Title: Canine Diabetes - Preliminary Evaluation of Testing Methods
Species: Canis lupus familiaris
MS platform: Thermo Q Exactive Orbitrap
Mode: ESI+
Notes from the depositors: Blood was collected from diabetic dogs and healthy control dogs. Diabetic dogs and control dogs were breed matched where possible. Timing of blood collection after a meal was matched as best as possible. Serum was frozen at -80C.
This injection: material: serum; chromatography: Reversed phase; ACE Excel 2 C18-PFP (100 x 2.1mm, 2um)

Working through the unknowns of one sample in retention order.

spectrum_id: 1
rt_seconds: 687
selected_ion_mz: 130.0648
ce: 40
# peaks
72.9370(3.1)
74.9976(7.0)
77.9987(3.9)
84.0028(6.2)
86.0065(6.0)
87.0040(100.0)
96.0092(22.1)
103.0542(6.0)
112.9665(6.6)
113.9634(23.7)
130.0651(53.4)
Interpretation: Best ion formula, uncertain: C9H8N+. May be an in-source fragment. Some main peaks are unassigned, so the spectrum may be mixed.

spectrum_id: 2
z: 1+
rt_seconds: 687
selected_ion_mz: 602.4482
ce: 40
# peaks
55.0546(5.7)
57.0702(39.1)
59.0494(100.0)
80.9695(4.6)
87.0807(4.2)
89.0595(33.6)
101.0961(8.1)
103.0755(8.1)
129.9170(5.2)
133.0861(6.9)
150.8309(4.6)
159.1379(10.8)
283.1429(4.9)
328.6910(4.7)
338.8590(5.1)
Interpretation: [M+NH4]+ of C29H60O11; a weak lead is CCCCCOCCOCCOCCOCCOCCOCCOCCOCCOCCOCCOCCCC or something close to it. Likely class: Organooxygen compounds. Estimated probability 0.51.
Peak assignments: 55.0546: C4H7+; 57.0702: C4H9+; 59.0494: C3H7O+; 87.0807: C5H11O+; 89.0595: C4H9O2+; 101.0961: C6H13O+; 103.0755: C5H11O2+; 133.0861: C6H13O3+; 159.1379: C9H19O2+

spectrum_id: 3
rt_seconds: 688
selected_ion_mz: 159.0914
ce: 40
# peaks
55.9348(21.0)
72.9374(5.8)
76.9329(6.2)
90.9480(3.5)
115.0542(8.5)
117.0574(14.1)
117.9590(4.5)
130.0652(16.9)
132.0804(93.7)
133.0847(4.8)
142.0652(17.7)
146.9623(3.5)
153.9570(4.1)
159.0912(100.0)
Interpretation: Likely formula C10H10N2 ([M+H]+, ion C10H11N2+). Estimated probability 0.79.
Peak assignments: 115.0542: C9H7+ (loss of CH4N2); 117.0574: C8H7N+•; 130.0652: C9H8N+ (loss of CH3N); 132.0804: C9H10N+ (loss of HCN); 142.0652: C10H8N+ (loss of NH3); 159.0912: C10H11N2+ (precursor)
Possible structures for C10H10N2 [M+H]+ (probability): 1,2,3,4-tetrahydropyrrolo[2,3-b]indole, c1ccc2c3c([nH]c2c1)NCC3: 0.15; other: 0.85

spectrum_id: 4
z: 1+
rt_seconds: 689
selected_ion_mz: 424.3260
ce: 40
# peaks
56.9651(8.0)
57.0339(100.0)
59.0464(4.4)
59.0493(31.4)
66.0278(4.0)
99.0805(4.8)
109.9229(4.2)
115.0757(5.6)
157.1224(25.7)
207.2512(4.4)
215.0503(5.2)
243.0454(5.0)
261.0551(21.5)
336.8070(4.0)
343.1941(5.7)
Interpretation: Likely formula C21H42O7 ([M+NH4]+, ion C21H46NO7+). Likely class: Organooxygen compounds. Estimated probability 0.89.
Peak assignments: 57.0339: C3H5O+; 59.0493: C3H7O+; 99.0805: C6H11O+; 115.0757: C6H11O2+; 157.1224: C9H17O2+
Possible structures for C21H42O7 [M+NH4]+ (probability): C=CCOCC(C)OCC(C)OCC(C)OCC(C)OCC(C)OCC(C)O: 0.48; C=CCOC(C)COC(C)COC(C)COC(C)COC(C)COC(C)CO (in silico): 0.04; other: 0.48

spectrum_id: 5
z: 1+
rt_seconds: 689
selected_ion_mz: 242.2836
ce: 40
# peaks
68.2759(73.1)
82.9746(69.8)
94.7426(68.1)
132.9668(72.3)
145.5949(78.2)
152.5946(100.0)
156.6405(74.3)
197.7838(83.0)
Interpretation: Composition C16H36N+; not identified further. Some main peaks are unassigned, so the spectrum may be mixed.

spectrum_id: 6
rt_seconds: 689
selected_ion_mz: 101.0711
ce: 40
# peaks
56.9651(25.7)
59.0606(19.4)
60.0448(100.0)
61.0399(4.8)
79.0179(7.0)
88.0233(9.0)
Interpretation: Best ion formula, uncertain: C4H9N2O+. Estimated probability 0.88.
Peak assignments: 59.0606: C2H7N2+ (loss of C2H2O); 60.0448: C2H6NO+ (loss of C2H3N)

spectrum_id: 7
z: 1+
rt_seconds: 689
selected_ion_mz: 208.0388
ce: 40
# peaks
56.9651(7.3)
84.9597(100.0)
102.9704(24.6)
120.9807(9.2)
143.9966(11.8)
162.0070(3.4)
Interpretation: Reads as inorganic or metal-containing ion. Estimated probability 0.80.

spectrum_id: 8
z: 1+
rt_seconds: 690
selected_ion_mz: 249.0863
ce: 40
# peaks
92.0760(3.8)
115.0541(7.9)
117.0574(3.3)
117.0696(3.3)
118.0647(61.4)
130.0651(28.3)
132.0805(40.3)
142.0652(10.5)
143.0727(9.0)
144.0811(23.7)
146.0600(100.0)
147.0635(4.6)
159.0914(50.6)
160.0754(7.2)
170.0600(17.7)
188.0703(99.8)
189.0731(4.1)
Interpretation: Tentatively 2-(carboxyamino)-3-(1H-indol-3-yl)propanoic acid, O=C(O)NC(Cc1c[nH]c2ccccc12)C(=O)O (C12H12N2O4, [M+H]+). Likely class: Carboxylic acids and derivatives. Estimated probability 0.64.
Peak assignments: 115.0541: C9H7+; 118.0647: C8H8N+; 130.0651: C9H8N+; 132.0805: C9H10N+; 142.0652: C10H8N+; 144.0811: C10H10N+; 146.0600: C9H8NO+; 159.0914: C10H11N2+ (loss of C2H2O4); 160.0754: C10H10NO+ (loss of C2H3NO3); 170.0600: C11H8NO+ (loss of CH5NO3); 188.0703: C11H10NO2+ (loss of CH3NO2)
Possible structures for C12H12N2O4 [M+H]+ (probability): 2-(carboxyamino)-3-(1H-indol-3-yl)propanoic acid, O=C(O)NC(Cc1c[nH]c2ccccc12)C(=O)O: 0.64; 3-(2-amino-2-carboxyethyl)indole-1-carboxylic acid, NC(Cc1cn(C(=O)O)c2ccccc12)C(=O)O: 0.03; other: 0.33

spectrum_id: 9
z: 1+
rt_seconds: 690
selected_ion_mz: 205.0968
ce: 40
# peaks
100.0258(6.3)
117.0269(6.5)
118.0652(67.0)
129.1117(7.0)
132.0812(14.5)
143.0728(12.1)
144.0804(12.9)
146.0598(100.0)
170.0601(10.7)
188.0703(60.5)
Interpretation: Likely formula C11H12N2O2 ([M+H]+, ion C11H13N2O2+). Likely class: Indoles and derivatives. Estimated probability 0.95.
Peak assignments: 118.0652: C8H8N+ (loss of C3H5NO2); 132.0812: C9H10N+ (loss of C2H3NO2); 143.0728: C10H9N+•; 144.0804: C10H10N+ (loss of CH3NO2); 146.0598: C9H8NO+ (loss of C2H5NO); 170.0601: C11H8NO+ (loss of H2O + NH3); 188.0703: C11H10NO2+ (loss of NH3)
Possible structures for C11H12N2O2 [M+H]+ (probability): Tryptophan, NC(Cc1c[nH]c2ccccc12)C(=O)O: 0.30; other: 0.70

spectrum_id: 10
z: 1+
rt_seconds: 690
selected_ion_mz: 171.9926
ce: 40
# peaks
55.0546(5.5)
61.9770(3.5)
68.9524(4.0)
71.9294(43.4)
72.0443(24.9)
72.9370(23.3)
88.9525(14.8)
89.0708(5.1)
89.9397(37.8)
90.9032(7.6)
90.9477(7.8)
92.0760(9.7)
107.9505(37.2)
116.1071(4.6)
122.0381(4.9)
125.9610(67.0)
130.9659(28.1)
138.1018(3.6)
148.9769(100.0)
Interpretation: Reads as inorganic or metal-containing ion. Estimated probability 0.80.

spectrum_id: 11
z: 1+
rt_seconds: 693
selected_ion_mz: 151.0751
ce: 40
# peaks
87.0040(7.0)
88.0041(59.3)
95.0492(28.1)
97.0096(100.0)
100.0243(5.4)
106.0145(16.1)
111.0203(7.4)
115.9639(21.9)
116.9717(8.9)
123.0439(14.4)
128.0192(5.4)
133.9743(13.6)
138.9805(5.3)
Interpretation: Composition C9H11O2+; not identified further. May be an in-source fragment. Some main peaks are unassigned, so the spectrum may be mixed.

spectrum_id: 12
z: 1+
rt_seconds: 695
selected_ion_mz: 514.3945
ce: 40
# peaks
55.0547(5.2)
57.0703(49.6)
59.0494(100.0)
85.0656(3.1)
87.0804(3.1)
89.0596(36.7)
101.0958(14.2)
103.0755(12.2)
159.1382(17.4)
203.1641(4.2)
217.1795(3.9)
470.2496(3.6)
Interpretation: Best ion formula, uncertain: C25H56NO9+. Estimated probability 0.58.
Peak assignments: 55.0547: C4H7+; 57.0703: C4H9+; 59.0494: C3H7O+; 89.0596: C4H9O2+; 101.0958: C6H13O+; 103.0755: C5H11O2+; 159.1382: C9H19O2+; 203.1641: C11H23O3+

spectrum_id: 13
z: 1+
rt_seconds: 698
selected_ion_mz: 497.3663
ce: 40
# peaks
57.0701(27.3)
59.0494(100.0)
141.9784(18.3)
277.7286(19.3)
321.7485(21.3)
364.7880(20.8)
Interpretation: Unassigned.

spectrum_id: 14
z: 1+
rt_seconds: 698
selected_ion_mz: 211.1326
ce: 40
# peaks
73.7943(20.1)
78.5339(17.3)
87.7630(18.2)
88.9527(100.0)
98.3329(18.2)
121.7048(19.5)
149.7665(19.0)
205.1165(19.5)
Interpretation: Best ion formula, uncertain: C12H19O3+. This scan alone may not settle the call. Some main peaks are unassigned, so the spectrum may be mixed.

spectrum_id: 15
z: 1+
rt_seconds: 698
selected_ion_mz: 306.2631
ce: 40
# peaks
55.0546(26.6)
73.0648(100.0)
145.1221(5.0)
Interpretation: Best ion formula, uncertain: C16H36NO4+. Estimated probability 0.66.
Peak assignments: 55.0546: C4H7+; 73.0648: C4H9O+; 145.1221: C8H17O2+
Possible structures for C16H32O4 [M+NH4]+ (probability): 1,6,11,16-tetraoxacycloicosane, C1CCOCCCCOCCCCOCCCCOC1: 0.18; other: 0.82

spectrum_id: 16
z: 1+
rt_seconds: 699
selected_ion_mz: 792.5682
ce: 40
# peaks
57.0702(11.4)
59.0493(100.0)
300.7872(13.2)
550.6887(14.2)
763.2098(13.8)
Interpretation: No annotation.

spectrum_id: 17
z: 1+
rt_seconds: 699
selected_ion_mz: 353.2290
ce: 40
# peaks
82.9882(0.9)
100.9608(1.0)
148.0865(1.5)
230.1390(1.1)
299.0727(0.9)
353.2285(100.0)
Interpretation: Composition C18H34NaO5+; not identified further. Another ion of the same compound would help confirm this.

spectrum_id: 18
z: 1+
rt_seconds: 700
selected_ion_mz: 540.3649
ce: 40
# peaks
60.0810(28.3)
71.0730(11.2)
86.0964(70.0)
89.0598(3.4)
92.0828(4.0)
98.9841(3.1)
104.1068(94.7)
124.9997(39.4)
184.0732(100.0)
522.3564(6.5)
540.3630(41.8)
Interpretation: Likely formula C26H54NO8P ([M+H]+, ion C26H55NO8P+). Estimated probability 0.95.
Peak assignments: 60.0810: C3H10N+; 86.0964: C5H12N+; 104.1068: C5H14NO+; 124.9997: C2H6O4P+; 184.0732: C5H15NO4P+; 522.3564: C26H53NO7P+ (loss of H2O); 540.3630: C26H55NO8P+ (precursor)

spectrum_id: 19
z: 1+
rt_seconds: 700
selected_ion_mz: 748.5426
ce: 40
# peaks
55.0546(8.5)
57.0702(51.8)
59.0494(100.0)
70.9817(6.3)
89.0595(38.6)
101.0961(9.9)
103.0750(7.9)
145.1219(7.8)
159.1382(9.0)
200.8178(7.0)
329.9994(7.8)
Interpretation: Not annotated.
